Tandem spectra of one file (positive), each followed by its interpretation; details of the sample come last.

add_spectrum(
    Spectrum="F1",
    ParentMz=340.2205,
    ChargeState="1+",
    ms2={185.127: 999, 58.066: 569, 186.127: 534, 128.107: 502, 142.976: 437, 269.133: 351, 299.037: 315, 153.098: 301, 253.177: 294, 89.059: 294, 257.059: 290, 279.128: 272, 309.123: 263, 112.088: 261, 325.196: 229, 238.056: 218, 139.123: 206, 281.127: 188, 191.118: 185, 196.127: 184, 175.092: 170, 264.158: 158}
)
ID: By mass alone: 139.123 C8H15N2+, 89.059 C4H9O2+, 58.066 C3H8N+. Commonly read as 89.059 (polyethylene glycol unit), though other structures fit. Formula: undetermined. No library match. Retention 1.2 min.

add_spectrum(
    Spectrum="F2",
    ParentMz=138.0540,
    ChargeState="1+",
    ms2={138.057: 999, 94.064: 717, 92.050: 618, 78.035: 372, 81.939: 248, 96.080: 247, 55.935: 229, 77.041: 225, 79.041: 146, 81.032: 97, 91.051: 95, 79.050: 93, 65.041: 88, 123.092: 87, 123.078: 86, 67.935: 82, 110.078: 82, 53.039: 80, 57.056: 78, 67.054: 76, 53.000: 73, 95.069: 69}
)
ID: Mass differences fit CO2 to 94.064. Tentative formulas, best first: C7H8NO2+ (score 0.93, explains 50%). Top candidate: [M+H]+ of C7H7NO2. If C7H8NO2+: peaks explained: 94.064 C6H8N+, 92.050 C6H6N+, 81.032 C5H5O+, 78.035 C5H4N+, 67.054 C5H7+, 53.039 C4H5+, 53.000 C3HO+. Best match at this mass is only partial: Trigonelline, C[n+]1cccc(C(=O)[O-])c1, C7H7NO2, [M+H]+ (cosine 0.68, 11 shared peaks). Retention 1.3 min.

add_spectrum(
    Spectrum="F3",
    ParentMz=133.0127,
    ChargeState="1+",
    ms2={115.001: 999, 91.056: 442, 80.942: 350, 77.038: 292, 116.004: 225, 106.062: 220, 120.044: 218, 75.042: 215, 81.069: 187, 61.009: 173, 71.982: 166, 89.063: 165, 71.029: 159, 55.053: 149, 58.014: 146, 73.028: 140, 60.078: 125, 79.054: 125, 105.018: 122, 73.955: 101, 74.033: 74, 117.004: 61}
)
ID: Mass differences fit CO to 105.018. By mass alone: 115.001 C4H3O4+, 73.028 C3H5O2+. Formula: undetermined. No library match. Retention 1.3 min.

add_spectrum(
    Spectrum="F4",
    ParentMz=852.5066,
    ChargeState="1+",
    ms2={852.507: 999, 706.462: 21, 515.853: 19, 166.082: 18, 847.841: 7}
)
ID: Ion formula probably C44H71N5NaO10+. Retention 1.4 min.

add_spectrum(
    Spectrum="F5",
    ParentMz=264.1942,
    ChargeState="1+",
    ms2={264.196: (999, "C16H26NO2+ precursor"), 246.186: (608, "C16H24NO+ (loss of H2O)"), 218.189: (151, "C15H24N+ (loss of CH2O2)"), 120.082: (90, "C8H10N+ (loss of C8H16O2)"), 81.068: 60, 247.191: 58, 179.020: 50, 134.089: 50, 107.074: 47, 152.149: 31, 148.103: 23, 175.019: 22, 191.162: 21}
)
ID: Tentatively 10-(6-methyl-2-pyridinyl)decanoic acid, Cc1cccc(CCCCCCCCCC(=O)O)n1 (C16H25NO2, [M+H]+). Retention 1.4 min.
Possible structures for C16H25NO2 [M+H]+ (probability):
  10-(6-methyl-2-pyridinyl)decanoic acid, Cc1cccc(CCCCCCCCCC(=O)O)n1 (52%)
  not listed (48%)

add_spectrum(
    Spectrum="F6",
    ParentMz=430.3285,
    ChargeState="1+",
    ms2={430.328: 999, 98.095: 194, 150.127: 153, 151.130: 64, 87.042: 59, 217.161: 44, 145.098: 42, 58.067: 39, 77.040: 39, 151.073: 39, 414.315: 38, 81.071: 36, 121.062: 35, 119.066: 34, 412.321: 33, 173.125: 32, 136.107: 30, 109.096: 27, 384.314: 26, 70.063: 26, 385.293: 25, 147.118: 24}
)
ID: Ion formula probably C27H44NO3+. This scan alone may not settle the call. Retention 1.7 min.

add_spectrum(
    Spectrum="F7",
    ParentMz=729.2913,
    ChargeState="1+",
    ms2={281.083: 999, 453.156: 863, 729.298: (801, "C32H50NaO17+ precursor"), 385.142: 522, 367.123: 451, 213.055: (443, "C13H9O3+"), 644.245: 430, 167.129: 416, 454.157: 399, 539.206: 392, 113.047: 355, 281.048: 289, 195.049: (285, "C6H11O7+"), 299.100: 275, 327.233: (272, "C22H31O2+"), 540.194: 270, 625.243: 265, 97.087: 224, 368.117: 211, 300.113: 210, 471.173: (204, "C18H31O14+"), 643.256: 198}
)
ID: Likely formula C32H50O17 ([M+Na]+, ion C32H50NaO17+). This scan alone may not settle the call. Retention 2.1 min.
Possible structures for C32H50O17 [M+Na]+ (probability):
  CC(O)CC(=O)OC(C)CC(=O)OC(C)CC(=O)OC(C)CC(=O)OC(C)CC(=O)OC(C)CC(=O)OC(C)CC(=O)OC(C)CC(=O)O (in silico) (21%)
  not listed (79%)

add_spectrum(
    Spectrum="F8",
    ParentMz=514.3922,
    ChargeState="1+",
    ms2={514.397: (999, "C25H56NO9+ precursor"), 497.363: (232, "C25H53O9+ (loss of NH3)"), 89.058: (131, "C4H9O2+ (*CCOCCO)"), 71.084: (131, "C5H11+ (*CCCCC)"), 155.068: 119, 221.144: 73, 134.087: 71, 371.230: (71, "C16H35O9+ (*OCCOCCOCCOCCOCCOCCOCCOCCO)"), 133.087: (70, "C6H13O3+ (*CCOCCOCCO)"), 171.170: 57, 498.377: 49, 259.224: (45, "C15H31O3+ (*CCOCCOCCOCCCCCCCCC)"), 259.112: 43, 87.045: (42, "C4H7O2+"), 499.371: 41, 346.168: 41, 156.074: 38, 215.204: 34, 309.185: 33, 500.301: 31, 85.105: 30, 172.949: 28}
)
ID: [M+NH4]+ of C25H52O9, probably CCCCCCCCCOCCOCCOCCOCCOCCOCCOCCOCCO. Retention 2.2 min.
Possible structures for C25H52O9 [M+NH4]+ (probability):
  CCCCCCCCCOCCOCCOCCOCCOCCOCCOCCOCCO (71%)
  not listed (29%)

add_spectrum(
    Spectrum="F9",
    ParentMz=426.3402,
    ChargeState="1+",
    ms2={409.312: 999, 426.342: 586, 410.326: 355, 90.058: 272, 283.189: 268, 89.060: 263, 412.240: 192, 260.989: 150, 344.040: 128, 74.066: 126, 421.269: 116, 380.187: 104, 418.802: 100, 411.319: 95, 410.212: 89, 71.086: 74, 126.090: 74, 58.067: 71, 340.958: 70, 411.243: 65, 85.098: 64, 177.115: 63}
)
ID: Ion formula probably C21H48NO7+. This scan alone may not settle the call. Retention 2.3 min.

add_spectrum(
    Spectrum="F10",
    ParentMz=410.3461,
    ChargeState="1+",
    ms2={57.071: (999, "C4H9+"), 89.058: 800, 71.083: 299, 55.053: (196, "C4H7+"), 73.063: (149, "C4H9O+"), 91.078: 140, 58.072: 92, 376.048: 79, 85.100: (73, "C6H13+")}
)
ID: Tentatively 2-[2-[2-[2-(2-undecoxyethoxy)ethoxy]ethoxy]ethoxy]ethanol, CCCCCCCCCCCOCCOCCOCCOCCOCCO or a related isomer (C21H44O6, [M+NH4]+). Retention 2.5 min.
Possible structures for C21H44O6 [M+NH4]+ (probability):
  2-[2-[2-[2-(2-undecoxyethoxy)ethoxy]ethoxy]ethoxy]ethanol, CCCCCCCCCCCOCCOCCOCCOCCOCCO (60%)
  not listed (40%)

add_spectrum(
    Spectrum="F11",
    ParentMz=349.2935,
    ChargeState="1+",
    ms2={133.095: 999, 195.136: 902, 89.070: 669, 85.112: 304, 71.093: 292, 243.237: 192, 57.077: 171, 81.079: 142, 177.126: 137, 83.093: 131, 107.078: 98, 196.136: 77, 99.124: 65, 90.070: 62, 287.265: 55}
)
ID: The ion is C19H41O5+. This scan alone may not settle the call. Much of the strong signal is not assigned to this ion. Retention 2.5 min.

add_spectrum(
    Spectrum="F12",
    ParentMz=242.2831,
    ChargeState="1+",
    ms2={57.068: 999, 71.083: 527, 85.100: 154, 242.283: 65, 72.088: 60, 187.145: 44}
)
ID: The ion is C16H36N+. This scan alone may not settle the call. Much of the strong signal is not assigned to this ion. Retention 2.6 min.

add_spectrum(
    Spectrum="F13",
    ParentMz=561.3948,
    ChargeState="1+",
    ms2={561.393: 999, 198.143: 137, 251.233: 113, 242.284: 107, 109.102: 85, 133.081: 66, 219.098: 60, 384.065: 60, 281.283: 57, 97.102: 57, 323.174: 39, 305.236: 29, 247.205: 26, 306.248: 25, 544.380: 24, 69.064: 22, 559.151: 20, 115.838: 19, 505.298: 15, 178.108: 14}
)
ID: The ion is C28H58NaO9+. This ion alone may not settle the call. Retention 2.6 min.

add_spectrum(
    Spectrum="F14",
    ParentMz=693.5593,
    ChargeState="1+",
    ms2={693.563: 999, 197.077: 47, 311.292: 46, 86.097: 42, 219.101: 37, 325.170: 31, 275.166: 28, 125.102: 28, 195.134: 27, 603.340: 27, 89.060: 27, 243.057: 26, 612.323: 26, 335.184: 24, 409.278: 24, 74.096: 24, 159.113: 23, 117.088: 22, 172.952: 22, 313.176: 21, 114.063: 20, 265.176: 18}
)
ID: By mass alone: 89.060 C4H9O2+, 86.097 C5H12N+, 74.096 C4H12N+. Commonly read as 89.060 (polyethylene glycol unit), 86.097 (leucine or isoleucine immonium), though other structures fit. Formula: undetermined. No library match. Retention 2.8 min.

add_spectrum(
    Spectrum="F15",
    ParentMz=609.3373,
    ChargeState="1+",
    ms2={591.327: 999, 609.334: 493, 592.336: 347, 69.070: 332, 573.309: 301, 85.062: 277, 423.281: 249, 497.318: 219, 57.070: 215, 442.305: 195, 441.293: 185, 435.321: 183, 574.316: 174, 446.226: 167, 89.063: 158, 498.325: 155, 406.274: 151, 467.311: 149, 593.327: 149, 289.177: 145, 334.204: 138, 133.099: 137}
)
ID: Mass differences fit H2O to 591.327. By mass alone: 69.070 C5H9+, 57.070 C4H9+. Formula: undetermined. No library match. Retention 2.8 min.

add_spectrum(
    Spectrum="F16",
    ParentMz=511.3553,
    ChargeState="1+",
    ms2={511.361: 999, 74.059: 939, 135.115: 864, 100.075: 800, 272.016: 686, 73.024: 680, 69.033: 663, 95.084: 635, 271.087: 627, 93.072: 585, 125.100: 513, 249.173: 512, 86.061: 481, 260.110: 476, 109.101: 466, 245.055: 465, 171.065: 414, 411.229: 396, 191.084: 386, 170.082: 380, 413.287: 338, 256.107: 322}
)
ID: By mass alone: 109.101 C8H13+, 86.061 C4H8NO+, 74.059 C3H8NO+. Tentative formulas, best first: C28H51N2O4S+ (score 0.19, explains 85%). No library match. Retention 3.0 min.

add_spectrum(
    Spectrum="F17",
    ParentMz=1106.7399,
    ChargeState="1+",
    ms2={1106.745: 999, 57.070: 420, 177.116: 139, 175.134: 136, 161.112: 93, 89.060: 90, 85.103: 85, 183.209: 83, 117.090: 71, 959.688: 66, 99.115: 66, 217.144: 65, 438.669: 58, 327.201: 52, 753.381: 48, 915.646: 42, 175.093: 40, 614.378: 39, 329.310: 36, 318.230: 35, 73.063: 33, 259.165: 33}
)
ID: By mass alone: 99.115 C7H15+, 89.060 C4H9O2+, 57.070 C4H9+. Commonly read as 89.060 (polyethylene glycol unit), though other structures fit. Formula: undetermined. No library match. Retention 3.2 min.

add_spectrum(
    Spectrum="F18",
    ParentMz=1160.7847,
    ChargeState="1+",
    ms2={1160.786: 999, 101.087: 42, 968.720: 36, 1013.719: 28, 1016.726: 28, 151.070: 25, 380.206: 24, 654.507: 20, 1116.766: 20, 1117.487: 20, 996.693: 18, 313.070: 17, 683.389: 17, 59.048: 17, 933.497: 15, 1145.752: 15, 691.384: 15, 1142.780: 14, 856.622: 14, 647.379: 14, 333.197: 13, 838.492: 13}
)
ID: Mass differences fit H2O to 1142.780. By mass alone: 59.048 C3H7O+. Formula: undetermined. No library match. Retention 3.4 min.

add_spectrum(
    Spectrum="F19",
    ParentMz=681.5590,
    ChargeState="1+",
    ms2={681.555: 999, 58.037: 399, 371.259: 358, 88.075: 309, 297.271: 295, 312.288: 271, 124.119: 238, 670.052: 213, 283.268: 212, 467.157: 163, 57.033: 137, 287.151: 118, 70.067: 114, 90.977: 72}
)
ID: By mass alone: 88.075 C4H10NO+, 57.033 C3H5O+. Formula: undetermined. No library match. Retention 3.9 min.

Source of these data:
Organism or sample type: Antarctic bacteria
MS platform: Agilent QTOF
This injection: treatment: sodium nitroprusside (SNP); medium: ISP4
Study: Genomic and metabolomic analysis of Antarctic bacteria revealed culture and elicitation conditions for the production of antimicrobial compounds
